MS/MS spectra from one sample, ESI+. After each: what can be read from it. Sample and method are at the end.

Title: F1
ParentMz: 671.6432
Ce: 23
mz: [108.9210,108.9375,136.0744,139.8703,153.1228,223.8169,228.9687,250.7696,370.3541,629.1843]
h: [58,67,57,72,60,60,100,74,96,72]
Likely inorganic or metal-containing ion. (p = 0.65). It comes off at 739 s.

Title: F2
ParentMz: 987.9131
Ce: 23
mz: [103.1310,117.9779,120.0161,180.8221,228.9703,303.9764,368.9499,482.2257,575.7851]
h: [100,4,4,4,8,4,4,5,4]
Ion formula probably C63H120NO6+. The selected precursor is its M+1 isotope peak. It comes off at 741 s.

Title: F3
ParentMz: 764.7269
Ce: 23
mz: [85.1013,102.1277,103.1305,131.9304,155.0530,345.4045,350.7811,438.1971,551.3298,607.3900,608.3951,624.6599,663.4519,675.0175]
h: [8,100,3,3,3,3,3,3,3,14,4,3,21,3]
Formula: undetermined. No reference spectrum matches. It comes off at 746 s.

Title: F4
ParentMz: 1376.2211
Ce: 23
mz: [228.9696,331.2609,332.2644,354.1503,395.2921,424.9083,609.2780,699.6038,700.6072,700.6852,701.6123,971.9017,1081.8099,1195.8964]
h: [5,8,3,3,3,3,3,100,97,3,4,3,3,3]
Ion formula probably C94H160NaO4+. This ion alone may not settle the call. Some main peaks are unassigned, so the spectrum may be mixed. It comes off at 747 s.

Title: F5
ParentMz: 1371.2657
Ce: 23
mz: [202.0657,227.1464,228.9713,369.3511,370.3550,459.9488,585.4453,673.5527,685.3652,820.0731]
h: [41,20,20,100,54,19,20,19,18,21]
Ion formula probably C94H164NO4+. This ion alone may not settle the call. Some main peaks are unassigned, so the spectrum may be mixed. It comes off at 748 s.

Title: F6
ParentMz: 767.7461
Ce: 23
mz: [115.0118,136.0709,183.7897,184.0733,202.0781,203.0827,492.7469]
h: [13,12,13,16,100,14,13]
Ion formula probably C52H96NO2+. The selected precursor is its M+1 isotope peak. It comes off at 754 s.

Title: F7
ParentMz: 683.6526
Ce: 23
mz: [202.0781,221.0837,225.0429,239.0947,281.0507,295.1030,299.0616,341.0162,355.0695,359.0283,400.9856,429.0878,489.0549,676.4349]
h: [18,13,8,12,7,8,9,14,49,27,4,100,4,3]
Likely siloxane background ion. (p = 0.95) The spectrum may be mixed. It comes off at 755 s.

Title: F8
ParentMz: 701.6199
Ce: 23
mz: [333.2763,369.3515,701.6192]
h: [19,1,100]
label: ["C20H38NaO2+","C27H45+","C47H82NaO2+ precursor"]
A weak lead: CE 20:1, C47H82O2, [M+Na]+. (p = 0.63). It comes off at 765 s.

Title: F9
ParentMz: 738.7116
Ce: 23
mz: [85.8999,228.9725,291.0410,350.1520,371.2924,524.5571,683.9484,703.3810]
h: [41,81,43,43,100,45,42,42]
Ion formula probably C50H92NO2+. A better scan would help confirm this. Some main peaks are unassigned, so the spectrum may be mixed. It comes off at 767 s.

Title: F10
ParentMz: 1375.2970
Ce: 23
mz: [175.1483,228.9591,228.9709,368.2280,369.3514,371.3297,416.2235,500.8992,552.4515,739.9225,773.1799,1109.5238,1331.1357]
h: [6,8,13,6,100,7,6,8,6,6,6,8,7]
label: ["C13H19+",null,null,null,"C27H45+","C26H43O+",null,null,null,null,null,null,null]
A weak lead: CE 20:1, C47H82O2, [2M+NH4]+. This ion alone may not settle the call. (p = 0.67). It comes off at 768 s.

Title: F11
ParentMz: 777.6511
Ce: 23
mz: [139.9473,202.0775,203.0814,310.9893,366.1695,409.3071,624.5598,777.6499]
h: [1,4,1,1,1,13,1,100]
label: [null,"C16H10+•",null,null,null,"C26H42NaO2+",null,"C53H86NaO2+ precursor"]
A weak lead: CE 26:5, C53H86O2, [M+Na]+. This ion alone may not settle the call. (p = 0.69). It comes off at 771 s.

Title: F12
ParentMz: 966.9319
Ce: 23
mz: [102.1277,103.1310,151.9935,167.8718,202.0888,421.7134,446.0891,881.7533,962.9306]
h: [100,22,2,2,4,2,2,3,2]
Ion formula probably C61H122NO6+. The selected precursor is its M+2 isotope peak. (p = 0.75). It comes off at 777 s.

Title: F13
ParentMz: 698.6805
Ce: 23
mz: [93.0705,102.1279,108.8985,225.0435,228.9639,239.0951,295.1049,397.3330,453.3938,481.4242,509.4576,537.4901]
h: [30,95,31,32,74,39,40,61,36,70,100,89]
Ion formula probably C47H88NO2+. Some main peaks are unassigned, so the spectrum may be mixed. The spectrum may be mixed. It comes off at 792 s.

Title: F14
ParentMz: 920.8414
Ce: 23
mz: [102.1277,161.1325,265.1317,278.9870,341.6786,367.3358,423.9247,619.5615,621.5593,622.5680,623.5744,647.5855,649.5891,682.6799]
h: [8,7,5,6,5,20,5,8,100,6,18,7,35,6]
Formula: undetermined. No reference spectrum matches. It comes off at 798 s.

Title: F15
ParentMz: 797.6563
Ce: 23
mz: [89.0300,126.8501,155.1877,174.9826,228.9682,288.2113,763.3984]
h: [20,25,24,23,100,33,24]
Ion formula probably C53H90KO2+. This ion alone may not settle the call. It comes off at 810 s.

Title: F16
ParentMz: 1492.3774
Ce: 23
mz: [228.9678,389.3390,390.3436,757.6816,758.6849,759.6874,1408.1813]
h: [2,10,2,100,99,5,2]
Ion formula probably C102H180NaO4+. This ion alone may not settle the call. Some main peaks are unassigned, so the spectrum may be mixed. It comes off at 821 s.

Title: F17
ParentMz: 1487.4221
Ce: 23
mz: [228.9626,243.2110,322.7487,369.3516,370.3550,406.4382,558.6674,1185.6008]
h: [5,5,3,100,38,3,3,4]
label: [null,"C18H27+",null,"C27H45+",null,null,null,null]
A weak lead: CE 24:1, C51H90O2, [2M+NH4]+. This ion alone may not settle the call. (p = 0.69). It comes off at 821 s.

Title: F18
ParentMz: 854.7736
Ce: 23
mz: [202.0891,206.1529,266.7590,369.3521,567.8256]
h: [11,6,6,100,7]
label: [null,"C13H20NO+",null,"C27H45+",null]
A weak lead: CE 32:6, C59H96O2, [M+NH4]+. (p = 0.56). It comes off at 829 s.

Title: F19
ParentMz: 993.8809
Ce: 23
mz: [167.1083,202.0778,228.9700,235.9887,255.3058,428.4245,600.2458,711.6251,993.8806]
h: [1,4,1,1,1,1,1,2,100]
Composition C63H118NaO6+; not identified further. This ion alone may not settle the call. It comes off at 832 s.

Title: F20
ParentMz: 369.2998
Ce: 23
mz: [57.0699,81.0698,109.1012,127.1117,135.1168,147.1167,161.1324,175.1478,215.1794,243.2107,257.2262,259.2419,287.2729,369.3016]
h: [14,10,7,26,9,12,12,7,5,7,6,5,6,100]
label: ["C4H9+","C6H9+","C8H13+","C8H15O+","C10H15+","C11H15+","C12H17+","C13H19+ (loss of C9H22O4)",null,null,"C19H29+ (loss of C3H12O4)","C19H31+ (loss of C3H10O4)","C21H35+ (loss of CH6O4)","C22H41O4+ precursor"]
Ion formula probably C22H41O4+. The spectrum may be mixed. It comes off at 846 s.

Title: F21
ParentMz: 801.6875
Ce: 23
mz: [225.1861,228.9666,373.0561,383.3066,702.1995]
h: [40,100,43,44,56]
Ion formula probably C53H94KO2+. This ion alone may not settle the call. It comes off at 847 s.

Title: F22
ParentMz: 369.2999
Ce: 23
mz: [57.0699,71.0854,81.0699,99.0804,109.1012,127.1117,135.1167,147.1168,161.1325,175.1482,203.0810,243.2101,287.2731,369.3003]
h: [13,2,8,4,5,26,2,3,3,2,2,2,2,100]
label: ["C4H9+","C5H11+","C6H9+","C6H11O+","C8H13+","C8H15O+","C10H15+","C11H15+","C12H17+","C13H19+ (loss of C9H22O4)",null,null,"C21H35+ (loss of CH6O4)","C22H41O4+ precursor"]
Ion formula probably C22H41O4+. The spectrum may be mixed. It comes off at 868 s.

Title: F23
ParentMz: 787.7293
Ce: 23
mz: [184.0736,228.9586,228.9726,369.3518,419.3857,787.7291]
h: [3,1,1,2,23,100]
label: [null,null,null,"C27H45+","C26H52NaO2+","C53H96NaO2+ precursor"]
Tentatively CCCCCCCCCCCCCCCCCCCCCCCCCC(=O)OC1CCC2(C)C(=CCC3C2CCC2(C)C(C(C)CCCC(C)C)CCC32)C1 or a related isomer (C53H96O2, [M+Na]+). (p = 0.61). It comes off at 868 s.
Ranked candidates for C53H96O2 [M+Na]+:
  CCCCCCCCCCCCCCCCCCCCCCCCCC(=O)OC1CCC2(C)C(=CCC3C2CCC2(C)C(C(C)CCCC(C)C)CCC32)C1: 61%
  other: 39%

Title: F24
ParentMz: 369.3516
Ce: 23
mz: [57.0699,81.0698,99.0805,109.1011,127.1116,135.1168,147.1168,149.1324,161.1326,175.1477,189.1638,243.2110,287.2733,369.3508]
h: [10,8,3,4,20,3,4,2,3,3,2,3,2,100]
label: ["C4H9+","C6H9+",null,"C8H13+",null,"C10H15+","C11H15+","C11H17+","C12H17+","C13H19+ (loss of C14H26)","C14H21+ (loss of C13H24)","C18H27+ (loss of C9H18)","C21H35+ (loss of C6H10)","C27H45+ precursor"]
Composition C27H45+; not identified further. (p = 1.00). It comes off at 869 s.

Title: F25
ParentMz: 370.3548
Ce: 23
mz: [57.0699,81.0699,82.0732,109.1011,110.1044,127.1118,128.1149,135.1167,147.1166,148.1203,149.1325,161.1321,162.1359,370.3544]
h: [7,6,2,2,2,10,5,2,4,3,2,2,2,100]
Composition C27H45+; not identified further. The selected precursor is its M+1 isotope peak. It comes off at 869 s.

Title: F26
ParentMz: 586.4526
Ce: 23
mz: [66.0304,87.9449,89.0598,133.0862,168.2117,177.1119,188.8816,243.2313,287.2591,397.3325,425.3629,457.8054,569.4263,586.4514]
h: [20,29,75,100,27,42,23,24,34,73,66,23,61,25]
label: [null,null,"C4H9O2+","C6H13O3+",null,"C8H17O4+",null,"C15H31O2+",null,null,"C26H49O4+ (loss of C3H15NO6)",null,"C29H61O10+ (loss of NH3)","C29H64NO10+ precursor"]
Tentatively CCCCCCCCCCCOCCOCCOCCOCCOCCOCCOCCOCCOCCO or a related isomer (C29H60O10, [M+NH4]+). (p = 0.50) The spectrum may be mixed. It comes off at 904 s.
Ranked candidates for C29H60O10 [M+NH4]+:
  CCCCCCCCCCCOCCOCCOCCOCCOCCOCCOCCOCCOCCO: 28%
  other: 72%

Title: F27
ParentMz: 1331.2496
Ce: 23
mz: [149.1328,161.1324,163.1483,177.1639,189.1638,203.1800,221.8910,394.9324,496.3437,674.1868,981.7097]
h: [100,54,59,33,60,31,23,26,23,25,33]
Formula: undetermined. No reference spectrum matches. It comes off at 909 s.

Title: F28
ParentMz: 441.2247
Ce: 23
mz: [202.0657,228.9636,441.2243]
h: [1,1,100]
Ion formula probably C24H34NaO6+. This ion alone may not settle the call. It comes off at 961 s.

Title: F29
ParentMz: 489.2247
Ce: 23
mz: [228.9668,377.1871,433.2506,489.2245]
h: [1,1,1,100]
Ion formula probably C30H33O6+. May be an in-source fragment. It comes off at 1016 s.

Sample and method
Source: Homo sapiens
Instrument: Thermo Orbitrap Exploris 240
This injection: time: 48 hours post infection; material: cultured fibroblast cells; strain: HFF-hTERT fibroblasts; treatment: HCMV infection (TB40/E-GFP); sample source: Primary human fibroblast cells (HFF)
Title: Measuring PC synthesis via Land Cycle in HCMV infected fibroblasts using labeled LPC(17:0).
